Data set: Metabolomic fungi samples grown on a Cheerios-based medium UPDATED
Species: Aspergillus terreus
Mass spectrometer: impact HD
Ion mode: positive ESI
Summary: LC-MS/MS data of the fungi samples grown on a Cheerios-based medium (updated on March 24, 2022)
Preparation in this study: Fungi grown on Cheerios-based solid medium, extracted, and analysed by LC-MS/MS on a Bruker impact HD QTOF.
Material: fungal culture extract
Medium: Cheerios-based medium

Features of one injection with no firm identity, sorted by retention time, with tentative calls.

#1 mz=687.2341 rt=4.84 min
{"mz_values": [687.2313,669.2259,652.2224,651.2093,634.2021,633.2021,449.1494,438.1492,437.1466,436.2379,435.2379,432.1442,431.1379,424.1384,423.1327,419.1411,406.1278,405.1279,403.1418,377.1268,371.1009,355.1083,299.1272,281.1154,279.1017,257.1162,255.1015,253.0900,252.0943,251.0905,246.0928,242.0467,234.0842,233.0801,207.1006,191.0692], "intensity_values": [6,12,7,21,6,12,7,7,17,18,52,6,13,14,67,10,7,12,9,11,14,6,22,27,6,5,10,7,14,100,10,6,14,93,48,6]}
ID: Neutral losses: 2 H2O to 651.2093, 3 H2O to 633.2021.

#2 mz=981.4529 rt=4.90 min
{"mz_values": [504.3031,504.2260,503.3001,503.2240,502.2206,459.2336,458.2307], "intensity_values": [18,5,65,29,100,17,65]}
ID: Tentative composition C56H66N2NaO12+. Another ion of the same compound would help confirm this. Confidence 0.63.

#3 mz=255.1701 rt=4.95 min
{"mz_values": [253.2258,253.1418,235.0832,207.0954,179.0922,173.0934,169.1348,163.1132,159.1162,151.0750,149.0965,145.0997,140.1051,139.0761,137.0952,133.1006,123.0799,123.0413,121.0991,120.0886,119.0852,115.0947,114.0889,107.0827,105.0682,105.0320,95.0844,87.0972,86.0955,72.0804,71.0720], "intensity_values": [10,5,22,4,4,5,13,5,9,5,4,7,4,6,18,5,10,4,8,4,6,6,52,9,4,6,6,9,100,49,8], "ann": ["","","","","","","","","C12H15+ (CH8N2O3 lost)","C9H11O2+","C10H13O+","C11H13+","C8H14NO+","","C9H13O+","C10H13+","C8H11O+","","","","C9H11+","","","","C8H9+","C7H5O+","C7H11+","","C5H12N+","C4H10N+",""]}
ID: Tentative composition C13H23N2O3+. Confidence 0.78.

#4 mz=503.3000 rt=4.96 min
{"mz_values": [503.3009,459.2330,458.2311,256.1351,239.1244,238.1223,224.1071,122.0576,117.0688,105.0327], "intensity_values": [40,7,23,10,4,100,13,4,14,36], "ann": ["C28H40N4NaO3+ precursor","","","","","C16H16NO+","C15H14NO+","C5H9NNaO+","C9H9+","C7H5O+"]}
ID: [M+Na]+ of C28H40N4O3; a weak lead is Terpeptin, CC(=O)NC(C(=O)N(C)C(C(=O)NC=Cc1c(CC=C(C)C)[nH]c2ccccc12)C(C)C)C(C)C or something close to it. Another ion of the same compound would help confirm this. Confidence 0.55.

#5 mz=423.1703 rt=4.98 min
{"mz_values": [423.1695,405.1591,395.1772,394.1307,381.1212,380.1157,379.1065,377.1646,368.1122,367.1082,363.1113,352.1202,351.1123,340.1166,339.1124,335.1157,334.1102,321.1029,311.1166,306.1117,288.1017,283.1215,278.1164,264.0648,260.1060,236.0681,222.0543,194.0589,183.0631,182.0592,158.0592,156.0442,154.0639,144.0435,130.0632,117.0561], "intensity_values": [41,12,8,14,36,100,17,11,29,90,15,16,14,26,87,26,13,11,24,22,15,24,13,8,20,9,15,17,12,63,30,13,13,8,8,8], "ann": ["C27H23N2O3+ precursor","C27H21N2O2+ (H2O lost)","","C25H18N2O3+•","","C24H16N2O3+•","C24H15N2O3+ (C3H8 lost)","C26H21N2O+ (CH2O2 lost)","","C23H15N2O3+ (C4H8 lost)","C24H15N2O2+ (C3H8O lost)","C23H16N2O2+•","C23H15N2O2+ (C4H8O lost)","","C22H15N2O2+ (C5H8O lost)","C23H15N2O+ (C4H8O2 lost)","C23H14N2O+•","C22H13N2O+","C21H15N2O+","C19H16NO3+","C19H14NO2+","C20H15N2+","C18H16NO2+","C16H10NO3+","C18H14NO+","C15H10NO2+","C14H8NO2+","C13H8NO+","","C12H8NO+","C10H8NO+","C10H6NO+","C11H8N+","C9H6NO+","",""]}
ID: Likely formula C27H22N2O3 ([M+H]+, ion C27H23N2O3+). Confidence 0.83.
Structure candidates for C27H22N2O3 [M+H]+, most likely first: Ochrindole D, CC(C)=CCC1=C(c2c[nH]c3ccccc23)C(=O)C(=O)C(c2c[nH]c3ccccc23)=C1O, p=0.38; CC(C)=CCC1=C(c2c[nH]c3ccccc23)C(=O)C(O)=C(c2c[nH]c3ccccc23)C1=O, p=0.12; other, p=0.50

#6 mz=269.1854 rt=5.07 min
{"mz_values": [128.1063,123.0792,114.0900,101.1157,100.1110,86.0955,72.0802,69.0705], "intensity_values": [12,5,34,5,100,50,26,5], "ann": ["C7H14NO+","C8H11O+","C6H12NO+","","C6H14N+","C5H12N+","C4H10N+","C5H9+"]}
ID: Tentative composition C14H25N2O3+. Confidence 0.54.

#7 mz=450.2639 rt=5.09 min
{"mz_values": [432.2534,414.2435,351.2145,350.2116,332.2009,323.2193,322.2164,307.2041,293.1726,292.1691,280.1699,267.1620,266.1533,213.1272,203.1422,195.1159,186.1368,185.1317,175.1471,175.0984,174.0912,173.0949,147.1154,145.1001,133.1002,120.0799,119.0844,91.0531], "intensity_values": [11,9,27,100,7,11,45,8,9,44,12,6,28,4,10,8,5,19,14,5,14,16,7,19,11,22,17,6], "ann": ["C28H34NO3+ (H2O lost)","C28H32NO2+ (2 H2O lost)","","C23H28NO2+","C23H26NO+","","C22H28NO+","C22H27O+","","C20H22NO+","C19H22NO+","","C18H20NO+","C15H17O+","C14H19O+","C15H15+","","C14H17+","C13H19+","","C11H12NO+","C12H13O+","C11H15+","C11H13+","C10H13+","C8H10N+","C9H11+","C7H7+"]}
ID: Likely formula C28H35NO4 ([M+H]+, ion C28H36NO4+). Confidence 0.74.
Structure candidates for C28H35NO4 [M+H]+, most likely first: 7-deoxy-cytochalasin z7, CC1=CC2C=CCC(C)C(O)C(C)C=CC(=O)OC23C(=O)NC(Cc2ccccc2)C3C1C, p=0.22; other, p=0.78

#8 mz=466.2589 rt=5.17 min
{"mz_values": [405.2649,404.2594,386.2482,334.2177,322.2147,292.1677,266.1559,240.1351,239.1791,235.1310,229.1956,225.0640,221.1319,213.1628,210.0741,195.1152,187.1446,175.0985,174.0905,173.0972,171.1152,159.1160,149.0942,147.1166,146.0604,145.1000,133.1003,131.0842,123.0808,121.0643,120.0794,119.0840,109.1005,109.0644,105.0707,95.0850], "intensity_values": [16,30,26,17,19,23,76,19,20,15,12,23,13,13,36,13,20,17,52,24,12,14,15,22,15,49,44,18,13,29,100,79,15,14,13,26], "ann": ["C27H35NO2+•","C27H34NO2+ (CH2O3 lost)","C27H32NO+ (CH4O4 lost)","C23H28NO+","C22H28NO+","C20H22NO+","","C13H20O4+•","C18H23+","C14H19O3+","C17H25+","C10H11NO5+•","C17H17+","C16H21+","C10H12NO4+","C15H15+","","C11H13NO+•","C11H12NO+","","C13H15+","C12H15+","","C11H15+","C9H8NO+","C11H13+","C10H13+","C10H11+","C8H11O+","C8H9O+","C8H10N+","C9H11+","C8H13+","C7H9O+","C8H9+","C7H11+"]}
ID: Likely formula C28H35NO5 ([M+H]+, ion C28H36NO5+). Confidence 0.86.

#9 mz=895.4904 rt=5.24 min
{"mz_values": [450.2558,449.2525,448.2489,431.2405,430.2382,405.2605,404.2589,322.2162,293.1715,292.1693,266.1531], "intensity_values": [5,31,100,15,47,12,39,10,7,32,8], "ann": ["","","","","","","C27H34NO2+","C22H28NO+","","C20H22NO+","C18H20NO+"]}
ID: Tentative composition C56H67N2O8+. Another ion of the same compound would help confirm this. Confidence 0.89.

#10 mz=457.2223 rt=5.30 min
{"mz_values": [426.1994,425.1985,407.1857,397.2053,383.1870,383.1477,379.1892,365.1737,359.1464,357.1357,356.1204,355.1179,343.1195,341.1014,329.1056,327.1613,327.1245,313.1443,309.1136,299.1286,297.1099,271.0983,259.0961,245.0801,233.0807,231.0668,221.0804,221.0427,208.0690,207.0644,195.0650,177.0521,149.0966,149.0592,147.1164,123.0780], "intensity_values": [8,30,10,7,7,6,12,14,17,6,13,43,25,6,14,13,7,11,10,9,7,9,7,21,9,7,6,6,12,100,9,13,6,11,6,7], "ann": ["","","C25H27O5+ (CH6O2 lost)","","","C22H23O6+ (C4H10O lost)","C24H27O4+ (C2H6O3 lost)","C23H25O4+ (C3H8O3 lost)","C20H23O6+ (C6H10O lost)","","","C20H19O6+","","C19H17O6+","","","","C19H21O4+","","C18H19O4+","C18H17O4+","","C15H15O4+","C14H13O4+","C13H13O4+","","C12H13O4+","C11H9O5+","","C11H11O4+","C10H11O4+","","C10H13O+","C9H9O2+","C11H15+",""]}
ID: Tentative composition C26H33O7+. Confidence 0.80.

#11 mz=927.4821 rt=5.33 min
{"mz_values": [466.2505,465.2478,464.2441,442.2382,421.2566,420.2544,403.2471,402.2433,384.2334,374.2480,358.2176,332.2008,322.2171,320.2012,295.1887,294.1859,293.1744,292.1700,280.1695,266.1546,240.1380,174.0907,120.0801,109.0640], "intensity_values": [5,29,100,4,8,28,24,85,13,7,13,5,14,15,11,53,8,34,6,15,5,5,8,29], "ann": ["","","","","","","","C27H32NO2+","","C26H32NO+","C25H28NO+","C23H26NO+","C22H28NO+","C22H26NO+","","C20H24NO+","","C20H22NO+","C19H22NO+","C18H20NO+","C16H18NO+","C11H12NO+","C8H10N+","C7H9O+"]}
ID: Tentative composition C56H67N2O10+. Another ion of the same compound would help confirm this. Confidence 0.60.

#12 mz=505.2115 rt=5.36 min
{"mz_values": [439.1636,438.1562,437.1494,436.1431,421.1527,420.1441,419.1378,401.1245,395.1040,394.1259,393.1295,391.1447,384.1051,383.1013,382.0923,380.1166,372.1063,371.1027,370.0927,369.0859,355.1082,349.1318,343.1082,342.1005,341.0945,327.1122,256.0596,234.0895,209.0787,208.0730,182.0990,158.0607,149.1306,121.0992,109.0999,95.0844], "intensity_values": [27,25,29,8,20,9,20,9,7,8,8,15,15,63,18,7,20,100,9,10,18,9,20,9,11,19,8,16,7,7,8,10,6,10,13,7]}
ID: Neutral losses: C5H8 to 437.1494.

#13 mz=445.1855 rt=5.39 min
{"mz_values": [445.1866,443.3424,443.2938,443.2287,429.1818,428.1773,427.1726,409.1619,385.1655,383.1450,368.1488,367.1533,366.1462,365.1324,361.1395,360.1357,357.1635,340.1584,339.1603,325.1059,323.1370,312.0978,311.0911,255.1114,205.0811,200.0725,191.1068,179.1050,145.0997,135.1146,123.0776,123.0386,121.0983,113.0575,95.0835,81.0715], "intensity_values": [8,6,9,5,12,42,100,6,9,7,7,13,10,8,6,13,6,5,15,10,4,7,5,5,6,5,6,4,5,4,5,5,8,5,6,6], "ann": ["C24H29O8+ precursor","","","","","","C24H27O7+ (H2O lost)","C24H25O6+ (2 H2O lost)","C22H25O6+ (C2H4O2 lost)","C22H23O6+ (C2H6O2 lost)","","C22H23O5+ (C2H6O3 lost)","","","","C23H20O4+•","","","C21H23O4+","C19H17O5+","","","C18H15O5+","","","","C12H15O2+","C11H15O2+","C11H13+","","","","","","",""]}
ID: Likely formula C24H28O8 ([M+H]+, ion C24H29O8+). Confidence 0.80.

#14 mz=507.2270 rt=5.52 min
{"mz_values": [507.2336,451.1615,440.1673,439.1646,438.1575,437.1498,436.1396,429.3191,421.1545,419.1369,393.1287,391.1485,384.1104,383.1030,382.0935,381.0872,372.1046,371.1018,370.0943,369.0873,355.1097,353.0906,344.1077,343.1086,342.0991,341.0885,328.1154,327.1110,277.0908,234.0899,209.0786,208.0756,182.0939,170.0581,158.0586,123.0427], "intensity_values": [8,5,6,18,24,18,13,7,7,13,6,5,11,35,7,12,21,100,17,9,22,5,6,23,8,10,5,20,13,12,5,11,9,6,6,7], "ann": ["","C28H23N2O4+ (C4H8 lost)","","C27H23N2O4+ (C5H8 lost)","","C27H21N2O4+ (C5H10 lost)","C27H20N2O4+•","","","C27H19N2O3+ (C5H12O lost)","C30H17O+","C31H19+","C23H16N2O4+•","C23H15N2O4+","","C23H13N2O4+","","C22H15N2O4+","C22H14N2O4+•","C22H13N2O4+","","C22H13N2O3+","C25H14NO+","","","C21H13N2O3+","","C21H15N2O2+","","C16H12NO+","","C14H10NO+","","C11H8NO+","C10H8NO+","C7H7O2+"]}
ID: Likely formula C32H30N2O4 ([M+H]+, ion C32H31N2O4+). Confidence 0.70.
Structure candidates for C32H30N2O4 [M+H]+, most likely first: Asterriquinone, C=CC(C)(C)n1cc(C2=C(O)C(=O)C(c3cn(C(C)(C)C=C)c4ccccc34)=C(O)C2=O)c2ccccc21, p=0.11; Demethylasterriquinone B1, C=CC(C)(C)c1[nH]c2ccccc2c1C1=C(O)C(=O)C(c2c[nH]c3c(CC=C(C)C)cccc23)=C(O)C1=O, p=0.07; C=CC(C)(C)n1cc(C2=C(O)C(=O)C(c3cc4ccccc4n3C(C)(C)C=C)=C(O)C2=O)c2ccccc21, p=0.04; isoARQ, C=CC(C)(C)n1cc(C2=C(O)C(=O)C(c3c(CC=C(C)C)[nH]c4ccccc34)=C(O)C2=O)c2ccccc21, p=0.03; other, p=0.75

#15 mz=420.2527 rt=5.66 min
{"mz_values": [403.2464,402.2417,384.2287,374.2496,348.1238,347.1217,296.1598,293.1706,292.1685,280.1720,273.1834,268.1819,267.1571,266.1542,255.1705,252.1362,249.1267,237.1608,227.1771,195.1136,181.1013,175.0960,174.0907,173.0948,172.0744,160.0760,159.1165,145.0993,133.0999,121.0653,120.0798,119.0836,105.0686,95.0854,93.0688,91.0540], "intensity_values": [15,42,14,40,33,30,17,12,45,12,14,14,25,100,30,18,12,20,17,14,14,19,62,17,17,17,15,28,30,12,68,93,14,12,13,20], "ann": ["","C27H32NO2+ (H2O lost)","C27H30NO+ (2 H2O lost)","","","","","","C20H22NO+","","C18H25O2+","C19H24O+•","","C18H20NO+","","C17H18NO+","C18H17O+","","C17H23+","","C14H13+","","C11H12NO+","C12H13O+","C11H10NO+","C10H10NO+","C12H15+","","C10H13+","C8H9O+","C8H10N+","","C8H9+","C7H11+","C7H9+","C7H7+"]}
ID: Tentative composition C27H34NO3+. Confidence 0.80.
Structure candidates for C27H33NO3 [M+H]+, most likely first: CC1=CC(C)C2(COC(=O)Nc3ccccc3)COC(CCc3ccccc3)C1C2C, p=0.38; C=C1C(C)C2C(Cc3ccccc3)NC(=O)C23C(O)C2C(C)=CC(C)CC4OC1C3C42, p=0.14; other, p=0.48
